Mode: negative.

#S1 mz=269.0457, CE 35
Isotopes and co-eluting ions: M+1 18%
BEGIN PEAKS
[115.8835, 0.05]
[125.9427, 0.08]
[149.0246, 0.08] C8H5O3- (C7H4O2 lost)
[149.0399, 0.05]
[201.0557, 0.24]
[202.8214, 0.07]
[221.1283, 0.05]
[223.1481, 0.07]
[223.1894, 0.05]
[225.0556, 1.00] C14H9O3- (CO2 lost)
[227.0354, 0.13] C13H7O4- (C2H2O lost)
[251.1443, 0.08]
[256.0519, 0.06]
[269.0461, 0.41] precursor
END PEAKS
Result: C15H9O5-; most likely C15H10O5 as [M-H]-. No structure assigned. (p = 0.89). Eluted at 10.5 min.
Ranked candidates for C15H10O5 [M-H]-: 2'-Hydroxydaidzein, O=c1c(-c2ccc(O)cc2O)coc2cc(O)ccc12 (0.23); Rheinanthrone, O=C(O)c1cc(O)c2c(c1)Cc1cccc(O)c1C2=O (0.11); 3,5,7-trihydroxy-2-(4-hydroxyphenyl)inden-1-one, O=C1C(c2ccc(O)cc2)=C(O)c2cc(O)cc(O)c21 (0.06); 4,5,7-trihydroxy-3-phenylchromen-2-one, O=c1oc2cc(O)cc(O)c2c(O)c1-c1ccccc1 (0.06); 3-(3,5-dihydroxyphenyl)-6-hydroxychromen-2-one, O=c1oc2ccc(O)cc2cc1-c1cc(O)cc(O)c1 (0.04); none of these (0.50)

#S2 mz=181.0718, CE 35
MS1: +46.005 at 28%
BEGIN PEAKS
[143.0349, 0.09]
[149.0455, 0.19] C5H9O5- (CH4O lost)
[161.0457, 0.09]
[163.0612, 1.00] C6H11O5- (H2O lost)
END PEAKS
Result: Likely Mannitol, OCC(O)C(O)C(O)C(O)CO or a close isomer (C6H14O6, [M-H]-). Class: Organooxygen compounds. (p = 0.88). Eluted at 10.6 min.
Ranked candidates for C6H14O6 [M-H]-: Mannitol, OCC(O)C(O)C(O)C(O)CO (0.88); none of these (0.12)

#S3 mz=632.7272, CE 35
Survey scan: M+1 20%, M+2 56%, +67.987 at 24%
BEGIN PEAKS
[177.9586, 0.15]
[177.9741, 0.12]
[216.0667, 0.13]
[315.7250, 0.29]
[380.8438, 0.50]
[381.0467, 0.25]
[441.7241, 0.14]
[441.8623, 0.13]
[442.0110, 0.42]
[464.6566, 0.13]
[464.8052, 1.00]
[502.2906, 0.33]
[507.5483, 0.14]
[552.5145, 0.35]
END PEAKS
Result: Reads as inorganic or metal-containing ion. (p = 0.65). Eluted at 10.9 min.

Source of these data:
Listed for the study as a whole: Petroselinum crispum, blank sample
Acquired on: LTQ-FT (Thermo Fisher Scientific)
Run details: tissue: shoot; organism: Petroselinum crispum; treatment: greenhouse grown
Data set: LC-MS analysis of parsley
